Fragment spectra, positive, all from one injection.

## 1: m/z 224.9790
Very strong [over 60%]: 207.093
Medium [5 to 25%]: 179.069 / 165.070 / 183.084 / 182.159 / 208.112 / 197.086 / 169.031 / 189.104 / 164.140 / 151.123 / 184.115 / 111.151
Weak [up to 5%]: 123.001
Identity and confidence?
Not annotated. tR 75.7 min.

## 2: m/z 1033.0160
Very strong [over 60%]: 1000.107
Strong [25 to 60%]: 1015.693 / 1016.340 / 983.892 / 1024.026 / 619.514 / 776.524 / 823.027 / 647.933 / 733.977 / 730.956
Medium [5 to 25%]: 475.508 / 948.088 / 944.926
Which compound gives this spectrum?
Ion formula probably C67H132NO5+. What was isolated is the M+2 isotope of that ion. tR 75.9 min.

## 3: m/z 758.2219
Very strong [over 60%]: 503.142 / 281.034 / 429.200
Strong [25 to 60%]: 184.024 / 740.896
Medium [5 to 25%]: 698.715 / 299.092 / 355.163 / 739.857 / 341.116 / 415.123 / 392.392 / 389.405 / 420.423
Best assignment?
Likely siloxane background ion. This scan alone may not settle the call. tR 76.7 min.

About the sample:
Organism: Homo sapiens
Instrument: LTQ Orbitrap Velos
Sample: material: Calu-3 2B4 cells; treatment: MERS-CoV delta4b mutant infection; time: 3 hours; method: lipidomics, positive mode
Data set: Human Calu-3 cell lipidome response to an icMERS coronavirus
